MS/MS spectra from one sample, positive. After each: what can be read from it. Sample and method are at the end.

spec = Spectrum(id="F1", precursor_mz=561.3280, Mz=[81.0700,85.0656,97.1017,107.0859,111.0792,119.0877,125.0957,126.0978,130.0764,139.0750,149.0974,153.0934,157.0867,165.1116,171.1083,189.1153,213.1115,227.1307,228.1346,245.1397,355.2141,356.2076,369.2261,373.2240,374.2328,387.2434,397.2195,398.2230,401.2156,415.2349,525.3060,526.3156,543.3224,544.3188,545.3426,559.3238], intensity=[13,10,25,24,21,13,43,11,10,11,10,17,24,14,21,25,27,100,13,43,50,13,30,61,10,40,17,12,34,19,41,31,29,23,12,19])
Composition C28H49O11+; not identified further. This scan alone may not settle the call. Retention 4.2 min.

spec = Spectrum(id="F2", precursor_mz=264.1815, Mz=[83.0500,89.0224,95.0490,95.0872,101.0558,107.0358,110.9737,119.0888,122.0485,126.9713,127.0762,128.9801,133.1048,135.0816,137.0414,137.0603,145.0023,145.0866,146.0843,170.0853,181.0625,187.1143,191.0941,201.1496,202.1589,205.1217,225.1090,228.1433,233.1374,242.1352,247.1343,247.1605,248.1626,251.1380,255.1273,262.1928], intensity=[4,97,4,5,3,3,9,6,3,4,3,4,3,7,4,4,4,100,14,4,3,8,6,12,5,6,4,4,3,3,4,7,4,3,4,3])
Tentative composition C12H26NO5+. (p = 0.55). Retention 4.1 min.
Peaks:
201.1496: C11H21O3+ (loss of CH5NO2)
145.0866: C7H13O3+ (loss of C5H13NO2)
135.0816: C9H11O+ (loss of C3H15NO4)
95.0490: C6H7O+ (loss of C6H19NO4)
83.0500: C5H7O+ (loss of C7H19NO4)

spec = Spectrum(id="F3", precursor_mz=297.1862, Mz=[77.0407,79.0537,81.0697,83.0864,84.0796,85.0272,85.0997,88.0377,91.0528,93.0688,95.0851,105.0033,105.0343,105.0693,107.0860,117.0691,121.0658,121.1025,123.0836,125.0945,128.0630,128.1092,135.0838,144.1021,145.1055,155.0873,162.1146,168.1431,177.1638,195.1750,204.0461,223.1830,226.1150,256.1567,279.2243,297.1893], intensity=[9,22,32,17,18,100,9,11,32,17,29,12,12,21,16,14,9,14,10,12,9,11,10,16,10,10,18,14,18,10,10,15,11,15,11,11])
Losses from the precursor: C5H7NO3 to 168.1431. Small ions: 121.0658 C8H9O+, 107.0860 C8H11+, 95.0851 C7H11+, 83.0864 C6H11+, 81.0697 C6H9+, 79.0537 C6H7+. Formula: undetermined. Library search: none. Retention 4.2 min.

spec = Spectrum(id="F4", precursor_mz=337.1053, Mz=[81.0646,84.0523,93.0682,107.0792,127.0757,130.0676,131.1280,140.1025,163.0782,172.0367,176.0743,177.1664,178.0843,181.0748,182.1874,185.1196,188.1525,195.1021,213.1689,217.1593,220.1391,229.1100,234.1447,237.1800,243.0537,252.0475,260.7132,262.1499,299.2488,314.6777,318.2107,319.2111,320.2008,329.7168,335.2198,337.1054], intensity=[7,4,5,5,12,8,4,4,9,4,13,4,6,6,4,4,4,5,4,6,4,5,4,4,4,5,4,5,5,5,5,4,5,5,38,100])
Tentative composition C18H18NaO5+. Another ion of the same compound would help confirm this. Retention 4.3 min.

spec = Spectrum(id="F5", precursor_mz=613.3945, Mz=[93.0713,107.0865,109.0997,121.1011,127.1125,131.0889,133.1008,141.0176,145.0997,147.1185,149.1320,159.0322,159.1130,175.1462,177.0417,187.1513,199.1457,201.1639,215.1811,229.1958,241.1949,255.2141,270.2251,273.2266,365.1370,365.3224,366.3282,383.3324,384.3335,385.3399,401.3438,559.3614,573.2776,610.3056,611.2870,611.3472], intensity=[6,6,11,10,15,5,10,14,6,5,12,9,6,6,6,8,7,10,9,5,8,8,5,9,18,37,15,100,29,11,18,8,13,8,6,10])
Likely formula C33H56O10 ([M+H]+, ion C33H57O10+). (p = 0.87). Retention 4.2 min.
Peaks:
401.3438: C27H45O2+
383.3324: C27H43O+
241.1949: C18H25+
229.1958: C17H25+
215.1811: C16H23+
201.1639: C15H21+
149.1320: C11H17+
133.1008: C10H13+
127.1125: C8H15O+
121.1011: C9H13+
107.0865: C8H11+
Candidates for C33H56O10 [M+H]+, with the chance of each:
cholestane-3,7,12,25-tetrol-3-glucuronide, CC(CCCC(C)(C)O)C1CCC2C3C(O)CC4CC(OC5OC(C(=O)O)C(O)C(O)C5O)CCC4(C)C3CC(O)C12C 0.40
something else 0.60

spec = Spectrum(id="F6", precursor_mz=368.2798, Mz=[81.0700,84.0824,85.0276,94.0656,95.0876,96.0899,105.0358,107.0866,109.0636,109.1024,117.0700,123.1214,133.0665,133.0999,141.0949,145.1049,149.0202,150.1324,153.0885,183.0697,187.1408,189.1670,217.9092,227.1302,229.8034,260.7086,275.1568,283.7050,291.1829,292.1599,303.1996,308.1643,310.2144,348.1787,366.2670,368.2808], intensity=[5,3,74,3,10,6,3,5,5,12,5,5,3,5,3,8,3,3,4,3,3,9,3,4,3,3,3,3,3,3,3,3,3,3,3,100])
Composition C21H38NO4+; not identified further. Retention 4.2 min.

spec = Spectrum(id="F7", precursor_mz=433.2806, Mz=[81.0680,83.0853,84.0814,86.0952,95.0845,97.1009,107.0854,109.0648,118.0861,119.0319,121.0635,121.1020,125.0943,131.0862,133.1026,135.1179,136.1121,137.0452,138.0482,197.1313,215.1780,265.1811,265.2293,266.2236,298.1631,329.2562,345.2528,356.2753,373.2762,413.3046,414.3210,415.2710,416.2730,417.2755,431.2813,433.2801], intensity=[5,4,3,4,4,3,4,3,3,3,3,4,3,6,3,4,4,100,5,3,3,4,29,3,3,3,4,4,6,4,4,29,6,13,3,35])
Losses from the precursor: H2O to 415.2710. Small ions: 131.0862 C10H11+. Formula: undetermined. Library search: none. Retention 4.3 min.

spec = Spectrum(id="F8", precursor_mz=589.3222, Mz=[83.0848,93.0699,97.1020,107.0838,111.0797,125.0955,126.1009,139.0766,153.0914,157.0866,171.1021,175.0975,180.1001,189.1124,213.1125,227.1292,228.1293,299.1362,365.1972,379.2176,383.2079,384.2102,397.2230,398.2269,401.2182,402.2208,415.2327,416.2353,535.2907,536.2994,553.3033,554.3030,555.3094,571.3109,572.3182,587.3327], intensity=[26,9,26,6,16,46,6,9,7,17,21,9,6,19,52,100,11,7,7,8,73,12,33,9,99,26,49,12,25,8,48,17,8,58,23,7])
Tentative composition C29H49O12+. Retention 4.3 min.
Peaks:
572.3182: C29H48O11+•
571.3109: C29H47O11+ (loss of H2O)
553.3033: C29H45O10+ (loss of 2 H2O)
535.2907: C29H43O9+ (loss of 3 H2O)
415.2327: C21H35O8+ (loss of C8H14O4)
401.2182: C20H33O8+ (loss of C9H16O4)
397.2230: C21H33O7+ (loss of C8H16O5)
383.2079: C20H31O7+
365.1972: C20H29O6+
299.1362: C11H23O9+
227.1292: C12H19O4+
213.1125: C11H17O4+
189.1124: C9H17O4+
175.0975: C8H15O4+
171.1021: C9H15O3+
157.0866: C8H13O3+
153.0914: C9H13O2+
139.0766: C8H11O2+
125.0955: C8H13O+
97.1020: C7H13+
93.0699: C7H9+
83.0848: C6H11+

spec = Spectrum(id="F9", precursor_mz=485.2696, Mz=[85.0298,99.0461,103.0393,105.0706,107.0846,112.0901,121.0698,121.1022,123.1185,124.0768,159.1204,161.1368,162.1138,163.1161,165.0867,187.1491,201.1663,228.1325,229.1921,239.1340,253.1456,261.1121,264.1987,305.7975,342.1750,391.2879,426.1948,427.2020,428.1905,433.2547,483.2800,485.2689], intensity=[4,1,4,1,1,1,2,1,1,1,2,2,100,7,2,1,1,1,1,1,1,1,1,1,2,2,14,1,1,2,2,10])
Losses from the precursor: C3H9N to 426.1948. Small ions: 162.1138 C7H16NO3+. Candidate ion formulas, none certain: C24H41N2O6S+ (73% of fragment height). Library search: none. Retention 4.1 min.

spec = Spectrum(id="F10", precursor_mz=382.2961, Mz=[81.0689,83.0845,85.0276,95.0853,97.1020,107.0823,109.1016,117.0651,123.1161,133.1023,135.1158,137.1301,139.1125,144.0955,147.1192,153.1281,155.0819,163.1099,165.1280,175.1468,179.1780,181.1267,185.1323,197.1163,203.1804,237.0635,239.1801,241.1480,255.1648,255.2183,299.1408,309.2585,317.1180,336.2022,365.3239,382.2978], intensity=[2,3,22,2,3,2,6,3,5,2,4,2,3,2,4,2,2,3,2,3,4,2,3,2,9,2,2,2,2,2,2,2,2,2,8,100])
Tentative composition C22H40NO4+. Retention 4.2 min.

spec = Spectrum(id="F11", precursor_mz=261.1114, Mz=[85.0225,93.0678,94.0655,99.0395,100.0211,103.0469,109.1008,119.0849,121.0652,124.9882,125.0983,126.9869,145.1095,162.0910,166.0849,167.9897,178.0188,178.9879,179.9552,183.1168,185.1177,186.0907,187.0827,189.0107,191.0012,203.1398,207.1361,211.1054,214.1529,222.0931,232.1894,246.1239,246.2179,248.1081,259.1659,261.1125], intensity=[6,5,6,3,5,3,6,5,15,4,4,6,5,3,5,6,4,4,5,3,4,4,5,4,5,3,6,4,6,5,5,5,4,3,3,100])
Small ions: 109.1008 C8H13+, 94.0655 C6H8N+. Formula: undetermined. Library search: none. Retention 4.0 min.

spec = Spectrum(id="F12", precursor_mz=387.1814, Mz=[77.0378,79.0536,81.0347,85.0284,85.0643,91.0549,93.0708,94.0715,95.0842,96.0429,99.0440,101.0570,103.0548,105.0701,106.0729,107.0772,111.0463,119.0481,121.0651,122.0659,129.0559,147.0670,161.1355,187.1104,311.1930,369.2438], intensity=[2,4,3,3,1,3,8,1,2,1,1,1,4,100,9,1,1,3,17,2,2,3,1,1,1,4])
Tentatively Cc1ccc(C2OC3COC(c4ccc(C)cc4)OC3C(C(O)CO)O2)cc1 (C22H26O6, [M+H]+). (p = 0.50). Retention 4.1 min.
Peaks:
121.0651: C8H9O+
105.0701: C8H9+
93.0708: C7H9+
79.0536: C6H7+
Candidates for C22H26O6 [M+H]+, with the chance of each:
Cc1ccc(C2OC3COC(c4ccc(C)cc4)OC3C(C(O)CO)O2)cc1 0.50
Cc1ccc(C2OCC(C3OC(c4ccc(C)cc4)OC3C(O)CO)O2)cc1 0.05
Cc1ccc(C2OCC(C(O)C(O)C3COC(c4ccc(C)cc4)O3)O2)cc1 0.04
something else 0.41

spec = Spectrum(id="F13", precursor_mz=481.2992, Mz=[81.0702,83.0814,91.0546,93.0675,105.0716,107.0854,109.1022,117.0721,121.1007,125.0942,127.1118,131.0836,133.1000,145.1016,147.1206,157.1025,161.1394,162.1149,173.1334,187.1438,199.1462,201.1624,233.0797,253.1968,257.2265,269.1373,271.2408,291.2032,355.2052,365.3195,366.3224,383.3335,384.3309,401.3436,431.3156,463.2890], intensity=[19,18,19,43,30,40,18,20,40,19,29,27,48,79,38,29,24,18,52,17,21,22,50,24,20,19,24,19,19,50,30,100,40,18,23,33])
Tentative composition C27H45O5S+. Possibly formed in the source. Retention 4.2 min.

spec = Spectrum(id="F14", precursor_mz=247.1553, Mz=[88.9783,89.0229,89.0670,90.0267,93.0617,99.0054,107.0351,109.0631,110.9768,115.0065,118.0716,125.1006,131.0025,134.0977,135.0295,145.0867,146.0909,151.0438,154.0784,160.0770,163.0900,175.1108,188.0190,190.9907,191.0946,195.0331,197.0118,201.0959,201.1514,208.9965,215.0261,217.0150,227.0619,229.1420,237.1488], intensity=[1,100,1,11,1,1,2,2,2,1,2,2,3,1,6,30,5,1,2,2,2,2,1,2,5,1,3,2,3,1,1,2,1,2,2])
Likely formula C12H22O5 ([M+H]+, ion C12H23O5+). This scan alone may not settle the call. (p = 0.75). Retention 4.1 min.
Peaks:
145.0867: C7H13O3+ (loss of C5H10O2)
135.0295: C4H7O5+ (loss of C8H16)
89.0229: C3H5O3+ (loss of C9H18O2)
Candidates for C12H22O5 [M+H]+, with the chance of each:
butyl 2-(2-butoxy-2-oxoethoxy)acetate, CCCCOC(=O)COCC(=O)OCCCC 0.23
dibutyl (s)-malate, CCCCOC(=O)CC(O)C(=O)OCCCC 0.14
bis(2-methylpropyl) 2-hydroxybutanedioate, CC(C)COC(=O)CC(O)C(=O)OCC(C)C 0.03
something else 0.60

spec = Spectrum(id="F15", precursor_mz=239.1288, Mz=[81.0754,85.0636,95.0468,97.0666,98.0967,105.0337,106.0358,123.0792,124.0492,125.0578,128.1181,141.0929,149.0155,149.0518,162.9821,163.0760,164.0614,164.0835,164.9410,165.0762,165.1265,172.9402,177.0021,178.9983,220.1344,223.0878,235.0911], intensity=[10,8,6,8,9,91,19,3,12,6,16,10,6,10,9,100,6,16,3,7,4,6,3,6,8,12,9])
Likely formula C13H18O4 ([M+H]+, ion C13H19O4+). This scan alone may not settle the call. (p = 0.93). Retention 4.2 min.
Peaks:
164.0835: C10H12O2+•
163.0760: C10H11O2+ (loss of C3H8O2)
105.0337: C7H5O+ (loss of C6H14O3)
Candidates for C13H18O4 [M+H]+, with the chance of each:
1-(2-hydroxypropoxy)propan-2-yl benzoate, CC(O)COCC(C)OC(=O)c1ccccc1 0.30
3-(3-hydroxypropoxy)propyl benzoate, O=C(OCCCOCCCO)c1ccccc1 0.11
2-(2-hydroxypropoxy)propyl benzoate, CC(O)COC(C)COC(=O)c1ccccc1 0.05
1-(1-hydroxypropan-2-yloxy)propan-2-yl benzoate, CC(CO)OCC(C)OC(=O)c1ccccc1 0.05
2-(1-hydroxypropan-2-yloxy)propyl benzoate, CC(CO)OC(C)COC(=O)c1ccccc1 0.03
something else 0.46

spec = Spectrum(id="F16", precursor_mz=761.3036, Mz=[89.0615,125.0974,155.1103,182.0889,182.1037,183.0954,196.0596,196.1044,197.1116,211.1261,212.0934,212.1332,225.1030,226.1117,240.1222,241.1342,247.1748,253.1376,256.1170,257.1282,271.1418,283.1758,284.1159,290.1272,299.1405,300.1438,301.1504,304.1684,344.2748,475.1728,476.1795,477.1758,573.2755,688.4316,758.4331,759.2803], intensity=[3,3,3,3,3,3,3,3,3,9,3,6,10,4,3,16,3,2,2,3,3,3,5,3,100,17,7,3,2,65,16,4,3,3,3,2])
Likely formula C39H44N4O12 ([M+H]+, ion C39H45N4O12+). (p = 0.88). Retention 4.2 min.
Peaks:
476.1795: C20H30NO12+
475.1728: C23H27N2O9+
299.1405: C17H19N2O3+
241.1342: C15H17N2O+
225.1030: C14H13N2O+
Candidates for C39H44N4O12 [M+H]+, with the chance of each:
Bilirubin glucuronide, C=CC1=C(C)C(=Cc2[nH]c(Cc3[nH]c(C=C4NC(=O)C(C)=C4C=C)c(C)c3CCC(=O)O)c(CCC(=O)OC3OC(C(=O)O)C(O)C(O)C3O)c2C)NC1=O 0.25
mono(glucosyluronic acid)bilirubin, C=CC1=C(C)C(=Cc2[nH]c(Cc3[nH]c(C=C4NC(=O)C(C)=C4C=C)c(C)c3CCC(=O)OC3OC(C(=O)O)C(O)C(O)C3O)c(CCC(=O)O)c2C)NC1=O 0.21
C=CC1=C(C)C(=Cc2[nH]c(Cc3[nH]c(C=C4NC(=O)C(C)=C4C=C)c(C)c3CCC(=O)O)c(CCC(=O)OC3C(O)OC(C(=O)O)C(O)C3O)c2C)NC1=O 0.06
something else 0.48

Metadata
Species: Homo sapiens
Mass spectrometer: maXis
Material: stool
Clinical group: rotavirus vaccine non-responder
Recent antibiotic use: <1 month
Extract: ethanol extraction
Study: CMI - UVA Fecal Metabolomics 10.11.2018
Accession: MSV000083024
